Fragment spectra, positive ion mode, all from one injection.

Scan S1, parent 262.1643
95.0491:35[C6H7O+] 99.0440:26[C5H7O2+] 127.0752:52[C7H11O2+] 139.0754:38[C8H11O2+] 157.0175:16
163.0759:25[C10H11O2+] 175.0279:15 181.0853:57[C10H13O3+] 185.0480:14 199.0971:67[C10H15O4+]
215.0590:100 217.0861:30 227.0913:36 233.0698:81
Call: C12H24NO5+; most likely C12H23NO5 as [M+H]+. No structure assigned. Likely class: Carboxylic acids and derivatives. This scan alone may not settle the call. Estimated probability 0.90. Retention 0.8 min.

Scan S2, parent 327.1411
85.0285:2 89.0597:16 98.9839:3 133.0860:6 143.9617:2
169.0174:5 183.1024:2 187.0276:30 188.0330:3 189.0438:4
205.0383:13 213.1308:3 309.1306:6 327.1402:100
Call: Ion formula probably C14H24NaO7+. This spectrum alone may not be enough to confirm it. Retention 0.8 min.

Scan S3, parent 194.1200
59.0497:9[C3H7O+] 87.0442:74[C4H7O2+] 89.0598:79 93.0700:11[C7H9+] 95.0490:9[C6H7O+]
107.0855:15[C8H11+] 133.0858:20 135.0440:28[C8H7O2+] 135.0804:19[C9H11O+] 149.0601:15[C9H9O2+]
149.0960:19[C10H13O+] 153.0547:16 177.0907:11[C11H13O2+] 194.1175:100[C11H16NO2+ (precursor)]
Call: C11H16NO2+; most likely C11H15NO2 as [M+H]+. No structure assigned. Estimated probability 0.85. Retention 0.8 min.

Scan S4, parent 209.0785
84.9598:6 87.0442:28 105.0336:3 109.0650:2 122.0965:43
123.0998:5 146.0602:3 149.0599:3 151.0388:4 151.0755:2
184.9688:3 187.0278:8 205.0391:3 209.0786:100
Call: Composition C9H14NaO4+; not identified further. Another ion of the same compound would help confirm this. Retention 0.8 min.

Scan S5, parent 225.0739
93.0701:4[C7H9+] 95.0491:6[C6H7O+] 99.0442:4[C5H7O2+] 130.9790:4 137.0962:4
139.0750:8[C8H11O2+] 155.9749:6 165.0544:4[C9H9O3+] 167.0704:5[C9H11O3+] 200.9722:5
201.0432:7 207.1003:9 207.1375:7 225.0740:100[C9H14NaO5+ (precursor)]
Call: Ion formula probably C9H14NaO5+. Estimated probability 0.57. Retention 0.7 min.

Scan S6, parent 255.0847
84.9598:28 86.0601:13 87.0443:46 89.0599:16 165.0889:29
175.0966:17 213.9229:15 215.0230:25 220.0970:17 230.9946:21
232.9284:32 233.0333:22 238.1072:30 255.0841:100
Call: Small ions: 89.0599 C4H9O2+, 87.0443 C4H7O2+, 86.0601 C4H8NO+. No confident formula. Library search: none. Retention 0.7 min.

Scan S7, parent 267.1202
69.0703:2[C5H9+] 73.0287:6[C3H5O2+] 81.0701:2[C6H9+] 87.0441:3[C4H7O2+] 89.0597:5[C4H9O2+]
95.0857:2[C7H11+] 99.0439:5[C5H7O2+] 109.0649:2[C7H9O+] 133.0852:2[C6H13O3+] 225.1095:2[C10H18NaO4+]
225.9554:2 243.9677:2 250.1052:2 267.1200:100[C12H20NaO5+ (precursor)]
Call: Ion formula probably C12H20NaO5+. Estimated probability 0.58. Retention 0.8 min.

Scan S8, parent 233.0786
95.0492:31[C6H7O+] 99.0441:41[C5H7O2+] 123.0441:25[C7H7O2+] 135.0804:29[C9H11O+] 139.0755:41[C8H11O2+]
141.0545:37[C7H9O3+] 153.0909:36[C9H13O2+] 163.0754:40[C10H11O2+] 181.0859:88[C10H13O3+] 187.0752:24
199.0964:100 215.0560:31 215.0891:54 233.0770:52[C11H14NaO4+ (precursor)]
Call: Ion formula probably C11H14NaO4+. This scan alone may not settle the call. Estimated probability 0.85. Retention 0.8 min.

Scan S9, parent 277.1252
95.0491:9[C6H7O+] 99.0441:12[C5H7O2+] 109.0647:9[C7H9O+] 139.0752:5[C8H11O2+] 179.1069:10
195.1019:12 207.1019:11 213.9234:10 219.0542:11 225.1129:5
235.1683:21 259.1151:100[C10H20NaO6+] 260.1182:11 277.1256:85[C10H22NaO7+ (precursor)]
Call: C10H22NaO7+; most likely C10H22O7 as [M+Na]+. No structure assigned. This scan alone may not settle the call. Estimated probability 0.81. Retention 0.7 min.

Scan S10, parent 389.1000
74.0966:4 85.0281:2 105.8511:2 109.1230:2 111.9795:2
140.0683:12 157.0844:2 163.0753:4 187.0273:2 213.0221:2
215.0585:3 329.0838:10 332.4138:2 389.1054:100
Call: Small ions: 85.0281 C4H5O2+, 74.0966 C4H12N+. No confident formula. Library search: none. Retention 0.7 min.

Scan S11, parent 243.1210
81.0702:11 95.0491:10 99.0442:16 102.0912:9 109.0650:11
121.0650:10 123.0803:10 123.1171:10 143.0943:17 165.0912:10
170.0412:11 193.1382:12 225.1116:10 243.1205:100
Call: Precursor loses H2O to 225.1116. Small ions: 123.1171 C9H15+, 81.0702 C6H9+. No confident formula. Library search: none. Retention 0.7 min.

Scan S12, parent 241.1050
87.0441:7[C4H7O2+] 95.0493:3[C6H7O+] 99.0442:5[C5H7O2+] 154.9788:3 156.9949:5
167.0701:8[C9H11O3+] 175.0050:5 175.0965:7[C8H15O4+] 181.0858:3[C10H13O3+] 198.0206:4
207.0655:5 218.9953:4 223.0943:4[C10H16NaO4+] 241.1047:100[C10H18NaO5+ (precursor)]
Call: C10H18NaO5+; most likely C10H18O5 as [M+Na]+. No structure assigned. This scan alone may not settle the call. Estimated probability 0.87. Retention 0.9 min.

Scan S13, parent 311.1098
57.0704:2[C4H9+] 71.0493:2[C4H7O+] 71.0858:2[C5H11+] 73.0287:8[C3H5O2+] 87.0442:2[C4H7O2+]
89.0598:7[C4H9O2+] 99.0435:2[C5H7O2+] 113.0594:2[C6H9O2+] 115.0755:3[C6H11O2+] 133.0860:2[C6H13O3+]
154.1835:2 227.0250:2 293.0996:3[C13H18NaO6+] 311.1094:100[C13H20NaO7+ (precursor)]
Call: Ion formula probably C13H20NaO7+. Estimated probability 0.60. Retention 0.7 min.
Chance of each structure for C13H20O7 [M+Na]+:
0.26 CC1(C)OCC(C2OC(=O)C(O)C3OC(C)(C)OC23)O1
0.03 CC1(C)OCC(C2OC(C)(C)OC3C(O)C(=O)OC23)O1
0.71 not listed

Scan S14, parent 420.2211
57.0704:11[C4H9+] 71.0858:25[C5H11+] 85.1012:11[C6H13+] 99.0442:45[C5H7O2+] 123.0804:45
135.0806:11[C9H11O+] 135.1170:12[C10H15+] 147.0804:27[C10H11O+] 149.0229:20[C8H5O3+] 163.1120:36[C11H15O+]
165.0913:57[C10H13O2+] 193.1222:32[C12H17O2+] 205.1230:20[C13H17O2+] 223.1328:100[C13H19O3+]
Call: C19H34NO9+; most likely C19H30O9 as [M+NH4]+. No structure assigned. This scan alone may not settle the call. Estimated probability 0.82. Retention 0.8 min.

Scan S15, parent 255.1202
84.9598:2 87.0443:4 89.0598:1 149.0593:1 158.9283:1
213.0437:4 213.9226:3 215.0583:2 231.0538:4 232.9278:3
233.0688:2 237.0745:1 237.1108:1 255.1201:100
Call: C11H20NaO5+; most likely C11H20O5 as [M+Na]+. No structure assigned. Retention 0.9 min.

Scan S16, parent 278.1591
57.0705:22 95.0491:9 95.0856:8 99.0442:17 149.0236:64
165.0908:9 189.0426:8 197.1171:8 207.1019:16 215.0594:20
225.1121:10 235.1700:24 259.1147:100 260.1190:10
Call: Composition C12H24NO6+; not identified further. This scan alone may not settle the call. Retention 0.8 min.

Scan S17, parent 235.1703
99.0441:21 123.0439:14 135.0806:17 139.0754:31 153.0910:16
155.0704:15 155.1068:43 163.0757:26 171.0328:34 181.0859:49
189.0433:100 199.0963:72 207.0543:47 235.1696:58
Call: C15H23O2+; most likely C15H22O2 as [M+H]+. No structure assigned. Much of the strong signal is not assigned to this ion. Retention 0.8 min.

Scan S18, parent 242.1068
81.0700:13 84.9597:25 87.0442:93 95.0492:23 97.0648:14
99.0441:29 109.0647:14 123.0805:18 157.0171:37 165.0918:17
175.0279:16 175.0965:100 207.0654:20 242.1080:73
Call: Small ions: 81.0700 C6H9+. No confident formula. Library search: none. Retention 0.8 min.

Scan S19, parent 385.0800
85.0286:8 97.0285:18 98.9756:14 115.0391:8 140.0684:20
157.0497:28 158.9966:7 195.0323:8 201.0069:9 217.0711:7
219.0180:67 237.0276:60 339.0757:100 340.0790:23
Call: Precursor loses CH2O2 to 339.0757. Small ions: 115.0391 C5H7O3+, 85.0286 C4H5O2+. Candidate ion formulas, none certain: C14H17N4O7S+ 0.14. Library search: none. Retention 0.7 min.

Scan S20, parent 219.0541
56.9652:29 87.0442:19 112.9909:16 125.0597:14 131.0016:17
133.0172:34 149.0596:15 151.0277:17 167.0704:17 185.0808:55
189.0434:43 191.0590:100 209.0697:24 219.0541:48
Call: Probably not a sample metabolite as such: calcium adduct ion, CaC7H15O5+. This scan alone may not settle the call. Estimated probability 0.95. Retention 0.7 min.

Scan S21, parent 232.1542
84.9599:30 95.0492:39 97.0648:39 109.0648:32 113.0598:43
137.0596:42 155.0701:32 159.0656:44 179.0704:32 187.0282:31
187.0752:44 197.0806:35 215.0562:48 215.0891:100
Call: Ion formula probably C11H22NO4+. Retention 0.8 min.

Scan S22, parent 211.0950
56.9653:5 87.0443:4[C4H7O2+] 95.0491:4[C6H7O+] 105.0336:56[C7H5O+] 106.0368:4
123.0440:5[C7H7O2+] 149.0598:100[C9H9O2+] 150.0631:12 170.0414:5 187.0279:14
189.0430:4 193.0851:4 205.0386:6 211.0943:43[C11H15O4+ (precursor)]
Call: Tentatively 2-(2-Hydroxyethoxy)ethyl benzoate, O=C(OCCOCCO)c1ccccc1 or a related isomer (C11H14O4, [M+H]+). Likely class: Benzene and substituted derivatives. Estimated probability 0.52. Retention 0.7 min.
Chance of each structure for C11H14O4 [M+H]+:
0.42 2-(2-Hydroxyethoxy)ethyl benzoate, O=C(OCCOCCO)c1ccccc1
0.58 not listed

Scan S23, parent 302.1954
62.0605:6[C2H8NO+] 81.0700:5[C6H9+] 84.0809:3 102.0914:100[C5H12NO+] 103.0946:6
123.1168:27[C9H15+] 124.1202:3 128.1069:4 151.0390:3 302.1955:55[C15H28NO5+ (precursor)]
Call: [M+H]+ of C15H27NO5; best candidate, uncertain: CC1(C)CC(OC(=O)CCC(=O)O)CC(C)(C)N1CCO. Estimated probability 0.66. Retention 0.8 min.
Chance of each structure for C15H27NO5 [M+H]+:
0.66 CC1(C)CC(OC(=O)CCC(=O)O)CC(C)(C)N1CCO
0.05 CC1(C)CC(O)CC(C)(C)N1CCOC(=O)CCC(=O)O
0.04 CCON1C(C)(C)CC(OC(=O)CCC(=O)O)CC1(C)C
0.03 CC(O)N1C(C)(C)CC(OC(=O)CCC(=O)O)CC1(C)C
0.22 not listed

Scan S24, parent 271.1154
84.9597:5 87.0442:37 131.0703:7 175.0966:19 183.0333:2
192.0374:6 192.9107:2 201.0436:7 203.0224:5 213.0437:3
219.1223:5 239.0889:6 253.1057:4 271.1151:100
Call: Likely metal adduct ion. Estimated probability 0.57. Retention 0.8 min.

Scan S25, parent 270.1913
84.9597:4 87.0442:43[C4H7O2+] 95.0855:5[C7H11+] 125.0598:5[C7H9O2+] 167.0698:13
175.0966:100[C8H15O4+] 176.1000:12 193.1073:8[C8H17O5+] 201.0441:16 219.0551:10
229.0377:9 239.0889:11 247.0492:7 253.1051:13
Call: Ion formula probably C11H28NO6+. Estimated probability 0.65. Retention 0.8 min.

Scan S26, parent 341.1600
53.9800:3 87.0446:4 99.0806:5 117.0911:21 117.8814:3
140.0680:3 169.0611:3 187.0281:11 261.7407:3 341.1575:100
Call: Small ions: 87.0446 C4H7O2+. Candidate ion formulas, none certain: C18H21N4O3+ 0.31. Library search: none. Retention 0.8 min.

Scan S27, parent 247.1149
84.9597:5 99.0441:4[C5H7O2+] 109.0650:4[C7H9O+] 127.0752:4[C7H11O2+] 155.1069:7[C9H15O2+]
167.1065:11 184.0965:9 185.1167:9 201.0431:7 215.0892:100[C8H16NaO5+]
216.0929:10 219.0541:6 229.0386:5 247.1149:51[C9H20NaO6+ (precursor)]
Call: Ion formula probably C9H20NaO6+. This scan alone may not settle the call. Estimated probability 0.75. Retention 0.8 min.

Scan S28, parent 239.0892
59.0496:6[C3H7O+] 87.0443:2[C4H7O2+] 89.0598:18[C4H9O2+] 105.0336:12[C7H5O+] 133.0859:9[C6H13O3+]
163.0755:12[C10H11O2+] 164.0793:2 171.0326:2 179.0698:2[C10H11O3+] 181.0476:3[C7H10NaO4+]
195.1228:21 215.0222:4 221.0792:4[C10H14NaO4+] 239.0891:100[C10H16NaO5+ (precursor)]
Call: Ion formula probably C10H16NaO5+. This scan alone may not settle the call. Estimated probability 0.70. Retention 0.7 min.

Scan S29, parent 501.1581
97.0644:2[C6H9O+] 140.0681:9 206.0551:10[C9H11NaO4+•] 207.0627:3[C9H12NaO4+] 239.0888:2[C10H16NaO5+]
273.7357:2 274.0424:2 285.0587:3 285.1321:2 317.0847:22[C11H18NaO9+]
339.0765:2 339.9300:2 369.1182:3[C17H21O9+] 501.1581:100[C20H30NaO13+ (precursor)]
Call: C20H30NaO13+; most likely C20H30O13 as [M+Na]+. No structure assigned. Likely class: Organooxygen compounds. This scan alone may not settle the call. Estimated probability 0.91. Retention 0.7 min.

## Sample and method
Organism or sample type: Homo sapiens
Mass spectrometer: Q Exactive
Sample: method: C18 reverse phase, positive ESI, Q Exactive; material: arm skin swab; time: day 3; extract: ethanol-water (9:1)
Keywords: SEED, untargeted metabolomics, fecal
MassIVE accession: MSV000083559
